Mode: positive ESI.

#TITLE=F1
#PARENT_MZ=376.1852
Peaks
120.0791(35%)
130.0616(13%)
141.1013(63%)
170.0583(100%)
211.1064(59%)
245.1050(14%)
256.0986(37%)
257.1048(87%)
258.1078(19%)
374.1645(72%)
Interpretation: Likely formula C19H25N3O5 ([M+H]+, ion C19H26N3O5+). Confidence 0.80. It comes off at 379 s.
Assigned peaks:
- 120.0791 C8H10N+
- 141.1013 C7H13N2O+
- 170.0583 C11H8NO+
- 211.1064 C10H15N2O3+
- 245.1050 C17H13N2+
- 257.1048 C18H13N2+
Possible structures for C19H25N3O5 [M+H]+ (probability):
- CC(C)CC1NC(=O)C(CC(=O)NC(Cc2ccccc2)C(=O)O)NC1=O (in silico), p=16%
- other, p=84%

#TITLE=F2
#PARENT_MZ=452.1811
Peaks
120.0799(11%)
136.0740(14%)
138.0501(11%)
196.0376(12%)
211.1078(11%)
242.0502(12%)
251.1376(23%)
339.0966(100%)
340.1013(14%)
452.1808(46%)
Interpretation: Likely formula C19H31N3O6S ([M+Na]+, ion C19H31N3NaO6S+). Likely class: Carboxylic acids and derivatives. This scan alone may not settle the call. Confidence 0.89. It comes off at 378 s.
Assigned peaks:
- 120.0799 C8H10N+
- 136.0740 C8H10NO+
- 452.1808 C19H31N3NaO6S+ (precursor)

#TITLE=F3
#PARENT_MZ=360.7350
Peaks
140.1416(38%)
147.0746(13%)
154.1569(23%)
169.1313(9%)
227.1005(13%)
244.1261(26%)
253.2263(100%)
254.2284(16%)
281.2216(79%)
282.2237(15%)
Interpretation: Fragments with one fitting formula: 154.1569 C10H20N+, 147.0746 C5H11N2O3+, 140.1416 C9H18N+. It comes off at 376 s.

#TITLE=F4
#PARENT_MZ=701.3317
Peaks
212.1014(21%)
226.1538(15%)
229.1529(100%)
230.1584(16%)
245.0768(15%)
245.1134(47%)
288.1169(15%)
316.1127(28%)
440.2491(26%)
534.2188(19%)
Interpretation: Tentative formulas, best first: C41H47F2N2O6+, score 0.84. The first would be C41H46F2N2O6 as [M+H]+. Under C41H47F2N2O6+: peaks explained: 534.2188 C34H32NO5+, 229.1529 C11H21N2O3+. It comes off at 375 s.

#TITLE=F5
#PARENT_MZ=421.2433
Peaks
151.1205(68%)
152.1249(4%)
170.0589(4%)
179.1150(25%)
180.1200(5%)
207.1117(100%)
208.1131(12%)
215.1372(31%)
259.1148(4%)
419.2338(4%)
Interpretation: Likely formula C21H32N4O5 ([M+H]+, ion C21H33N4O5+). Likely class: Carboxylic acids and derivatives. Confidence 0.81. It comes off at 382 s.
Assigned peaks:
- 151.1205 C9H15N2+
- 170.0589 C11H8NO+
- 179.1150 C10H15N2O+
- 207.1117 C11H15N2O2+
- 215.1372 C10H19N2O3+

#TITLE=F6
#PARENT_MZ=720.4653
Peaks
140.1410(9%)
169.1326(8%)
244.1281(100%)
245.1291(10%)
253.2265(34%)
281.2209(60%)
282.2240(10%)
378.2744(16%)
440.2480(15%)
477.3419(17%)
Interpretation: Fragments with one fitting formula: 140.1410 C9H18N+. It comes off at 377 s.

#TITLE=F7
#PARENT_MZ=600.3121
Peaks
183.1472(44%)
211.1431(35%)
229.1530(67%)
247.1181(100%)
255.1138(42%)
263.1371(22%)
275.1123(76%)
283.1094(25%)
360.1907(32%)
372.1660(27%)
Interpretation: Best ion formula, uncertain: C29H42N7O7+. Confidence 0.51. It comes off at 377 s.
Assigned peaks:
- 183.1472 C10H19N2O+
- 211.1431 C11H19N2O2+
- 229.1530 C11H21N2O3+
- 255.1138 C20H15+
- 263.1371 C14H19N2O3+
- 283.1094 C21H15O+
- 372.1660 C18H22N5O4+

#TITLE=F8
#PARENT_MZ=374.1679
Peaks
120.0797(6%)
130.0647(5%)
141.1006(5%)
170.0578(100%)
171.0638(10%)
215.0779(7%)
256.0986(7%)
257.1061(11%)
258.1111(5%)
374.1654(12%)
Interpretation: Best ion formula, uncertain: C19H24N3O5+. This scan alone may not settle the call. Confidence 0.74. It comes off at 381 s.
Assigned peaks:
- 120.0797 C8H10N+
- 130.0647 C9H8N+
- 141.1006 C7H13N2O+
- 170.0578 C11H8NO+
- 215.0779 C12H11N2O2+
- 257.1061 C18H13N2+
- 374.1654 C19H24N3O5+ (precursor)

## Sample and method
Species: Staphylococcus aureus
MS platform: maXis
Strain: JE2
Setting: anaerobic culture
Method: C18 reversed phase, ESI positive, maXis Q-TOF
Material: culture supernatant XAD16 extract
Treatment: monoculture
Medium: BHI liquid medium
Study: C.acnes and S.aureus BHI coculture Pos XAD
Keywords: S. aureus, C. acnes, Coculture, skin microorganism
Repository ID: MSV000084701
